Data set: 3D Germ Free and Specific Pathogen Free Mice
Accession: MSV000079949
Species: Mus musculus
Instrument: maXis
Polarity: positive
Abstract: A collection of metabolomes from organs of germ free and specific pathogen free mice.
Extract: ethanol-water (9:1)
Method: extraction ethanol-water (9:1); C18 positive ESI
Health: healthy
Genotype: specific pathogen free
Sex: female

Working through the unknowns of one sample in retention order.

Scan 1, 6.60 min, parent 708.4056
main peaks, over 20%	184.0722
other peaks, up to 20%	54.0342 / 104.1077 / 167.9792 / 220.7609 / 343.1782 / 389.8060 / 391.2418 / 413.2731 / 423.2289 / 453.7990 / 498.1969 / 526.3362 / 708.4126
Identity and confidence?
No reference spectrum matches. No formula scored well. Fragments with one fitting formula: 104.1077 C5H14NO+, 54.0342 C3H4N+.

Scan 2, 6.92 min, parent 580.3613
main peaks, over 20%	184.0729
other peaks, up to 20%	104.1061 [C5H14NO+] / 124.9972 / 152.0710 [C8H10NO2+] / 154.0877 / 163.1496 / 166.0646 [C12H8N+] / 185.0772 / 331.1882 [C13H32O7P+] / 360.2250 / 404.0074 / 524.2729 / 577.4346 / 580.3583 [precursor]
Which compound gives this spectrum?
Best ion formula, uncertain: C28H55NO9P+. Likely class: Glycerophospholipids.

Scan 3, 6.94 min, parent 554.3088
main peaks, over 20%	81.0711 / 101.0239 [C4H5O3+] / 175.0604 [C7H11O5+] / 313.2735 [C19H37O3+] / 314.2807 / 413.2886 [C23H41O6+] / 414.2914
other peaks, up to 20%	99.0115 / 140.0662 / 239.2334 / 282.2794 [C18H36NO+] / 409.3798 / 411.2804 / 415.2969 [C23H44O4P+]
Best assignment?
Tentatively the lipid PE 20:1;O2 (C25H48NO10P, [M+H]+).

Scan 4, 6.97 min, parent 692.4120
main peaks, over 20%	184.0744
other peaks, up to 20%	185.0741 / 269.9684 / 283.0213 [C8H12O9P+] / 306.0819 / 351.2612 / 393.2596 / 411.3097 [C24H43O5+] / 412.3077 [C23H42NO5+] / 415.2161 / 503.3292 / 546.3533 [C28H53NO7P+] / 690.4328 / 692.4059 [precursor]
Identity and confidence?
Probably PC 26:3;O3, C34H62NO11P, as [M+H]+. A better scan would help confirm this.

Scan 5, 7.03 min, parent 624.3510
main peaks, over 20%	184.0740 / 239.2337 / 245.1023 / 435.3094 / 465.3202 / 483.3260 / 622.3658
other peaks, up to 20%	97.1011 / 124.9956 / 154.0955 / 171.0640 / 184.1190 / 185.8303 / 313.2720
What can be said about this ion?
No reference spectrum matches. No formula scored well. Fragments with one fitting formula: 97.1011 C7H13+.

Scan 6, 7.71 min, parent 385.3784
main peaks, over 20%	324.3265 [C21H42NO+ (loss of C2H7NO)] / 325.3254
other peaks, up to 20%	64.9823 / 116.9837 / 140.1463 / 149.0953 [C10H13O+] / 161.1301 / 184.0812 / 204.9953 / 212.9317 / 303.6907 / 305.9117 / 326.3304 / 358.1989
Best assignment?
Best ion formula, uncertain: C23H49N2O2+.
Chance of each structure for C23H48N2O2 [M+H]+: N,N-dimethyl-3-(octadecanoylamino)propan-1-amine oxide, CCCCCCCCCCCCCCCCCC(=O)NCCC[N+](C)(C)[O-] 0.16 | other 0.84

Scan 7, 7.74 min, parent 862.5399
main peaks, over 20%	184.0726 / 862.5360 [precursor]
other peaks, up to 20%	151.8603 / 185.0786 / 313.2723 [C19H37O3+] / 496.3625 / 537.4010 / 667.4471 / 684.4460 / 721.4478 / 823.2439 / 844.5045 / 859.5161 / 860.5364
Annotation?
Best ion formula, uncertain: C49H78NNaO8P+. Another ion of the same compound would help confirm this.

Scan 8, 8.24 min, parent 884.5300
main peaks, over 20%	184.0742
other peaks, up to 20%	87.0432 [C4H7O2+] / 186.0849 / 292.1081 / 341.3028 / 357.2474 / 359.1586 [C15H29NaO6P+] / 384.3123 [C22H42NO4+] / 557.3456 / 578.4007 [C31H57NNaO7+] / 627.5371 [C41H71O4+] / 681.3558 [C30H59NaO13P+] / 880.5435 / 882.5670
Identity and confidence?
Best ion formula, uncertain: C44H80NNaO13P+. Another ion of the same compound would help confirm this.

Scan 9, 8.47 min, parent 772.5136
main peaks, over 20%	184.0732
other peaks, up to 20%	171.0770 / 189.1646 [C14H21+] / 217.2024 / 218.9843 / 367.1974 / 371.2156 / 374.2128 [C25H28NO2+] / 437.3263 [C26H45O5+] / 462.2921 / 489.1048 / 754.5221 / 769.4944 / 770.5099
Which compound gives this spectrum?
Tentatively the lipid PS 35:3 (C41H74NO10P, [M+H]+).

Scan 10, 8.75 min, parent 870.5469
main peaks, over 20%	184.0730
other peaks, up to 20%	97.1050 / 199.1127 [C14H15O+] / 207.9972 / 369.1276 [C28H17O+] / 648.4188 / 687.3422 / 687.6300 / 688.6409 / 808.5596 / 809.4785 / 809.5471 / 852.5305 / 870.5598
Best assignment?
Likely formula C46H80NO12P ([M+H]+, ion C46H81NO12P+). Likely class: Glycerophospholipids.

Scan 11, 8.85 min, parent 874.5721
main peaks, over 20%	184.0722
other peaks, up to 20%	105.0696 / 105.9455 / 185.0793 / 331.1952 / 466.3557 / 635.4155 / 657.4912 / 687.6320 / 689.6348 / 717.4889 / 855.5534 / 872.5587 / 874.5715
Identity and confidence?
Best ion formula, uncertain: C46H83NO12P+. What was isolated is the M+2 isotope of that ion.

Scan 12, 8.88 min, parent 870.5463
main peaks, over 20%	184.0742 / 207.9965 / 687.6305
other peaks, up to 20%	169.0676 / 185.0781 / 186.0740 / 339.3034 [C25H39+] / 346.0497 / 453.3553 [C27H49O5+] / 589.4820 [C37H65O5+] / 646.4081 [C33H61NO9P+] / 710.4310 / 812.5961 / 870.5415 [precursor]
Which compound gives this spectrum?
Best ion formula, uncertain: C46H81NO12P+. A better scan would help confirm this.

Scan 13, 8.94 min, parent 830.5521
main peaks, over 20%	184.0742 / 830.5551 [precursor]
other peaks, up to 20%	124.9971 / 142.0327 / 155.0567 / 168.1077 / 185.0764 / 261.1769 / 310.3045 / 313.2714 / 341.3039 [C21H41O3+] / 651.5071 / 689.5088 [C38H74O8P+] / 828.5405
Annotation?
Probably PC 36:4;O3, C44H80NO11P, as [M+H]+.

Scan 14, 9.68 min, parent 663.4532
main peaks, over 20%	439.2056 [C26H32O4P+] / 495.2654 [C30H40O4P+] / 496.2697 / 551.3290 [C34H48O4P+] / 552.3300 / 607.3909 [C38H56O4P+ (loss of C4H8)] / 663.4582 [precursor]
other peaks, up to 20%	383.1381 / 440.2016 / 492.6802 / 497.2677 / 553.3342 / 604.5579 / 608.3924
Best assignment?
[M+H]+ of C42H63O4P, probably Tris(2,4-di-tert-butylphenyl)phosphate, CC(C)(C)c1ccc(OP(=O)(Oc2ccc(C(C)(C)C)cc2C(C)(C)C)Oc2ccc(C(C)(C)C)cc2C(C)(C)C)c(C(C)(C)C)c1. Likely class: Organic phosphoric acids and derivatives.
Chance of each structure for C42H63O4P [M+H]+: Tris(2,4-di-tert-butylphenyl)phosphate, CC(C)(C)c1ccc(OP(=O)(Oc2ccc(C(C)(C)C)cc2C(C)(C)C)Oc2ccc(C(C)(C)C)cc2C(C)(C)C)c(C(C)(C)C)c1 0.82 | other 0.18

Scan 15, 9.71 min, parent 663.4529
main peaks, over 20%	495.2668 [C30H40O4P+] / 496.2686 / 551.3276 [C34H48O4P+] / 552.3335 / 607.3926 [C38H56O4P+ (loss of C4H8)] / 608.3892 / 663.4469 [precursor]
other peaks, up to 20%	87.0429 / 383.1412 [C22H24O4P+] / 439.2016 [C26H32O4P+] / 440.2032 / 497.2777 / 609.3885 / 661.5202
What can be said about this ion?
[M+H]+ of C42H63O4P, probably Tris(2,4-di-tert-butylphenyl)phosphate, CC(C)(C)c1ccc(OP(=O)(Oc2ccc(C(C)(C)C)cc2C(C)(C)C)Oc2ccc(C(C)(C)C)cc2C(C)(C)C)c(C(C)(C)C)c1. Likely class: Organic phosphoric acids and derivatives.
Chance of each structure for C42H63O4P [M+H]+: Tris(2,4-di-tert-butylphenyl)phosphate, CC(C)(C)c1ccc(OP(=O)(Oc2ccc(C(C)(C)C)cc2C(C)(C)C)Oc2ccc(C(C)(C)C)cc2C(C)(C)C)c(C(C)(C)C)c1 0.80 | other 0.20
